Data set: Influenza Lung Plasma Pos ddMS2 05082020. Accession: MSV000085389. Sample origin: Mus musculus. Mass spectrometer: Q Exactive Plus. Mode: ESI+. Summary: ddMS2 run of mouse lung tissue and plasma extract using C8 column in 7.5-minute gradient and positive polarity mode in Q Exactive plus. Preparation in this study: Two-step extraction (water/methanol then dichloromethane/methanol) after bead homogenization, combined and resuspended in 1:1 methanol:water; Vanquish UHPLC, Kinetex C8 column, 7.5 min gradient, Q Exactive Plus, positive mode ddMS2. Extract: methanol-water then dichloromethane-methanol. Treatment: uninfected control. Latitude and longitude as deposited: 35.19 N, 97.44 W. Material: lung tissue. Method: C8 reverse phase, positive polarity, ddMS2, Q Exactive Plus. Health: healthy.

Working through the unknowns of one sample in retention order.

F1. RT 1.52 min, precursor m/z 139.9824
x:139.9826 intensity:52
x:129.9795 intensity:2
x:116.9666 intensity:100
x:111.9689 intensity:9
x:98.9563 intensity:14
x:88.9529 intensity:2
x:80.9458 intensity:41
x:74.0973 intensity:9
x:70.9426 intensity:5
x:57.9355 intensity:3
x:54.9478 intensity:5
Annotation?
Reads as inorganic or metal-containing ion. (p = 0.80)

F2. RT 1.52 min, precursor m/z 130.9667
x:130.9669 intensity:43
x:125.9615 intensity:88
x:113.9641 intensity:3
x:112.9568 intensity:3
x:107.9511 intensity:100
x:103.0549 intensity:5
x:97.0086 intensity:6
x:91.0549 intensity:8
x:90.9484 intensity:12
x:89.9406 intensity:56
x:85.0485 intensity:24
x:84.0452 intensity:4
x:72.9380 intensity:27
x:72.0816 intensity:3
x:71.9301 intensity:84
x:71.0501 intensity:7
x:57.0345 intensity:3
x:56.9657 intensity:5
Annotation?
Reads as inorganic or metal-containing ion. (p = 0.80)

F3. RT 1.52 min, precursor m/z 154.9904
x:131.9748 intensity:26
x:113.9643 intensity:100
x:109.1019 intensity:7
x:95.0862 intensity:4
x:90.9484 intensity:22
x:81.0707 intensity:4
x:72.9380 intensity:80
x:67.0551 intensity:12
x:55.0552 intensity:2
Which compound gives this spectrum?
Reads as inorganic or metal-containing ion. (p = 0.80)

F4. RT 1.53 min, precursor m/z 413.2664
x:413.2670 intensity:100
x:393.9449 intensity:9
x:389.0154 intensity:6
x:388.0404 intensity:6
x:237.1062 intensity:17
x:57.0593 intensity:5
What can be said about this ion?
Composition C24H38NaO4+; not identified further. A better scan would help confirm this.

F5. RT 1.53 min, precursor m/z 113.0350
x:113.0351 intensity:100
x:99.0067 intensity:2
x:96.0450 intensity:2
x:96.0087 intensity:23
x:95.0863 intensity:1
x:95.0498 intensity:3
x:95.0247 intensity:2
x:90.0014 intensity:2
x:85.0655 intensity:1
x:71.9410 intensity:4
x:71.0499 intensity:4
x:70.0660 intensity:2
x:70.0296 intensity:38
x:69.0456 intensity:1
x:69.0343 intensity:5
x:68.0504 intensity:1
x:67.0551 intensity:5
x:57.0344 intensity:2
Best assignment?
Likely Uracil, O=c1cc[nH]c(=O)[nH]1 (C4H4N2O2, [M+H]+). (p = 0.78).
Candidates for C4H4N2O2 [M+H]+, with the chance of each: 0.78 Uracil, O=c1cc[nH]c(=O)[nH]1; 0.22 other
Annotated peaks: m/z 57.0344 C3H5O+ (CN2O lost); m/z 70.0296 C3H4NO+ (HNCO lost); m/z 95.0247 C4H3N2O+ (H2O lost); m/z 96.0087 C4H2NO2+ (NH3 lost); m/z 113.0351 C4H5N2O2+ precursor

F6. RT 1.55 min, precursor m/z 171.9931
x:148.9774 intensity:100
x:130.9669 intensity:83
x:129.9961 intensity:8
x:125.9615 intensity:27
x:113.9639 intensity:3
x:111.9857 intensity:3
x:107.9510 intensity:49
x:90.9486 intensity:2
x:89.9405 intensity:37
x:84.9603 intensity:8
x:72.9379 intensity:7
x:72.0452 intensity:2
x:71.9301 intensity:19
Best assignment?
Reads as inorganic or metal-containing ion. (p = 0.80)

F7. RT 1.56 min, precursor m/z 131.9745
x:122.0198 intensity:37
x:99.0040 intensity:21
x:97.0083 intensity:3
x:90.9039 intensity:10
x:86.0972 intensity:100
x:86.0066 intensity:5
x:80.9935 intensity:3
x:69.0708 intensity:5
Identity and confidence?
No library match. No formula scored well.

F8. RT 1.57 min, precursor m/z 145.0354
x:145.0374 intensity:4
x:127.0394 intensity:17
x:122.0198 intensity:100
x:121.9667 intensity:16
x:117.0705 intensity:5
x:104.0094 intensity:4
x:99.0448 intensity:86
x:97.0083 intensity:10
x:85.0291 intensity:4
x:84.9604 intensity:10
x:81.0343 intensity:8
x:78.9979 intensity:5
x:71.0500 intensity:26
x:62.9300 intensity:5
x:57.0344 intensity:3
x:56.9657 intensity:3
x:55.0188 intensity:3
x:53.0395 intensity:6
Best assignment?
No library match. No formula scored well.
